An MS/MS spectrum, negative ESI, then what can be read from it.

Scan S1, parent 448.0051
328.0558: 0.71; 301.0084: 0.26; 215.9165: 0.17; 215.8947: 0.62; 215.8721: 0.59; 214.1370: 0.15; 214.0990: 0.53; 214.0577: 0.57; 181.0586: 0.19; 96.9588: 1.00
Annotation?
Likely inorganic or metal-containing ion. A better scan would help confirm this. Confidence 0.77. tR 2.0 min. Collision energy 40.

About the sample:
Organism: Triticum aestivum
Mass spectrometer: Thermo Q Exactive HF-X Orbitrap
Sample metadata: strain: Zhengmai 7698; material: grain; method: negative polarity, C18; extract: 80% methanol; cultivar: ZM7698; sample source: wheat grains
Dataset: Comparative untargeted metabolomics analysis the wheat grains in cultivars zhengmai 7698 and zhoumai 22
